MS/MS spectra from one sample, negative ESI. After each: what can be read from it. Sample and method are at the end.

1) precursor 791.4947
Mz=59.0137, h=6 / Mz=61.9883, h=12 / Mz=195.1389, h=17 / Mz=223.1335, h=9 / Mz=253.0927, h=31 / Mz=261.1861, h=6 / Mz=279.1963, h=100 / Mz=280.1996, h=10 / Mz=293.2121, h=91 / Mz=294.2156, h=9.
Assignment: Low-mass fragments fit 59.0137 C2H3O2-. CE 27.5.

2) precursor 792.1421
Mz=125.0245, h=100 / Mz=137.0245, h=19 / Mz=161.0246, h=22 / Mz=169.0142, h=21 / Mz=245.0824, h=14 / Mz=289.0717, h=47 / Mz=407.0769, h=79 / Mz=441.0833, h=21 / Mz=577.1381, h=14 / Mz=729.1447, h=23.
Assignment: Low-mass fragments fit 125.0245 C6H5O3-. CE 27.5.

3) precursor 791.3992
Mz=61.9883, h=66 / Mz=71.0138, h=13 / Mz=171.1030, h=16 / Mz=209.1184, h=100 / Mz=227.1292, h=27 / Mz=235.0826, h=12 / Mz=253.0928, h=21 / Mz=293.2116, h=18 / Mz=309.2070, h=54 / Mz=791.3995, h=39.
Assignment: Low-mass fragments fit 171.1030 C9H15O3-, 71.0138 C3H3O2-. CE 27.5.

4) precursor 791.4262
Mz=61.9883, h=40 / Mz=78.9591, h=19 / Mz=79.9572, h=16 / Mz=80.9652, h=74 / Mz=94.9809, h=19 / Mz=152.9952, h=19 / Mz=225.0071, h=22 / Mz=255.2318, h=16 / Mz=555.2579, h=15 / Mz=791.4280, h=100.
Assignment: Tentative composition C39H67O14S-. CE 27.5.
Peaks:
  80.9652 = HO3S-
  94.9809 = CH3O3S-
  225.0071 = C6H9O7S-
  791.4280 = precursor

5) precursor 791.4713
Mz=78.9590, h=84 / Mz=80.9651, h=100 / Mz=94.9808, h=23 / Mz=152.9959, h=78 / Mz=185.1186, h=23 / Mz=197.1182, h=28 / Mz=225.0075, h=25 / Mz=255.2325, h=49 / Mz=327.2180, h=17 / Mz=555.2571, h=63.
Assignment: The ion is C40H72O13P-. Class: Glycerophospholipids. CE 27.5.
Peaks:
  78.9590 = O3P-
  152.9959 = C3H6O5P-
  185.1186 = C10H17O3-
  197.1182 = C11H17O3-
  255.2325 = C16H31O2-
  327.2180 = C18H31O5-
  555.2571 = C24H44O12P-

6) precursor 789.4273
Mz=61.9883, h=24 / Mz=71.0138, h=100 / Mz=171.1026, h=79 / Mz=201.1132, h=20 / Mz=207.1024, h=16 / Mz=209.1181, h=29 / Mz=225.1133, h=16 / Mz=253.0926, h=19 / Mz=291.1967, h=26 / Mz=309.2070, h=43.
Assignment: Tentative composition C39H65O16-. CE 27.5.
Peaks:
  71.0138 = C3H3O2-
  171.1026 = C9H15O3-
  201.1132 = C10H17O4-
  207.1024 = C12H15O3-
  209.1181 = C12H17O3-
  225.1133 = C12H17O4-
  253.0926 = C9H17O8-
  291.1967 = C18H27O3-
  309.2070 = C18H29O4-

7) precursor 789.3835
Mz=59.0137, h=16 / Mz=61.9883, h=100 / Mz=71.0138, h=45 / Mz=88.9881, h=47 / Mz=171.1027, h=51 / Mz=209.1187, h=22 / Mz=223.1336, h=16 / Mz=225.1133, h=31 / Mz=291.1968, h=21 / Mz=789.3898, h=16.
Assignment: Low-mass fragments fit 171.1027 C9H15O3-, 71.0138 C3H3O2-, 59.0137 C2H3O2-. CE 27.5.

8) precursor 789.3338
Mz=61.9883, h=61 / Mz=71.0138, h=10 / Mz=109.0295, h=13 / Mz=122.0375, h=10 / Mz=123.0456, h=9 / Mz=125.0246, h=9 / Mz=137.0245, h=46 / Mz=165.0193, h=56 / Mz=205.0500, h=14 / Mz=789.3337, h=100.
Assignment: Low-mass fragments fit 125.0246 C6H5O3-, 123.0456 C7H7O2-, 109.0295 C6H5O2-, 71.0138 C3H3O2-. CE 27.5.

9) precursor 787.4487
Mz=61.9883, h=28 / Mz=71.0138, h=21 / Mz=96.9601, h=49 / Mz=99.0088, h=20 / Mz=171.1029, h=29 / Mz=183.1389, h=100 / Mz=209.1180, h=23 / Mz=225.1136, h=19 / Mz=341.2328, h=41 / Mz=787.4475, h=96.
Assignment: Low-mass fragments fit 171.1029 C9H15O3-, 99.0088 C4H3O3-, 71.0138 C3H3O2-. CE 27.5.

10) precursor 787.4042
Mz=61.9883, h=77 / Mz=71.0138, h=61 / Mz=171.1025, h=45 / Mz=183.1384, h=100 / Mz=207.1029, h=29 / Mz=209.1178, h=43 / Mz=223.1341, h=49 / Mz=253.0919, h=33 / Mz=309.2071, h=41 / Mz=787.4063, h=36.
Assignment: Low-mass fragments fit 171.1025 C9H15O3-, 71.0138 C3H3O2-. CE 27.5.

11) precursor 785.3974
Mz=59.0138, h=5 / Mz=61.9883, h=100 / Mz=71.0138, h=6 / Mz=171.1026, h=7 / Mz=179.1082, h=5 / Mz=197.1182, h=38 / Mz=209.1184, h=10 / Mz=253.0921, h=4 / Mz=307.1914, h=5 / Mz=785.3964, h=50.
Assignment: Low-mass fragments fit 171.1026 C9H15O3-, 71.0138 C3H3O2-, 59.0138 C2H3O2-. CE 27.5.

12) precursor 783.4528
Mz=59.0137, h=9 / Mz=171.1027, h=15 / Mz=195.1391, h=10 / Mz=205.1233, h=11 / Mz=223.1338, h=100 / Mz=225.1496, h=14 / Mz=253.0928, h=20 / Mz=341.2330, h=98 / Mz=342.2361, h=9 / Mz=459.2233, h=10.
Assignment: Tentative composition C41H67O14-. CE 27.5.
Peaks:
  59.0137 = C2H3O2-
  171.1027 = C9H15O3-
  195.1391 = C12H19O2-
  205.1233 = C13H17O2-
  223.1338 = C13H19O3-
  225.1496 = C13H21O3-
  253.0928 = C9H17O8-
  341.2330 = C19H33O5-
  459.2233 = C22H35O10-

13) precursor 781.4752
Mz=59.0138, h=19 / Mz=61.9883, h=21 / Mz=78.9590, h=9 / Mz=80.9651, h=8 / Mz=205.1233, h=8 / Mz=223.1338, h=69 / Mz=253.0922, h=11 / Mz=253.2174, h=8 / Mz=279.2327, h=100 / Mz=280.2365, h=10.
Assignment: Tentative composition C42H69O13-. CE 27.5.
Peaks:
  59.0138 = C2H3O2-
  205.1233 = C13H17O2-
  223.1338 = C13H19O3-
  253.2174 = C16H29O2-
  279.2327 = C18H31O2-

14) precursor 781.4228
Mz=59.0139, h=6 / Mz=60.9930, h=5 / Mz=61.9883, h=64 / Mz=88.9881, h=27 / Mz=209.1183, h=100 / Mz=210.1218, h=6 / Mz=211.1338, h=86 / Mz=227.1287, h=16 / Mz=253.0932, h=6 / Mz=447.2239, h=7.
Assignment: Low-mass fragments fit 59.0139 C2H3O2-. CE 27.5.

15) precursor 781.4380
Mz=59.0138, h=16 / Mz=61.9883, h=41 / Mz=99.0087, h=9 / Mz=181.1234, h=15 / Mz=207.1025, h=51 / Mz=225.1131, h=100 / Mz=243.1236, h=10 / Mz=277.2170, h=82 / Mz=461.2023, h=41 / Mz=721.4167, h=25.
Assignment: Tentative composition C41H65O14-. CE 27.5.
Peaks:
  59.0138 = C2H3O2-
  99.0087 = C4H3O3-
  181.1234 = C11H17O2-
  207.1025 = C12H15O3-
  225.1131 = C12H17O4-
  243.1236 = C12H19O5-
  277.2170 = C18H29O2-
  461.2023 = C21H33O11-
  721.4167 = C39H61O12-

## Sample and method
Organism listed for the study: Saraca dives
Instrument: Q Exactive
Study: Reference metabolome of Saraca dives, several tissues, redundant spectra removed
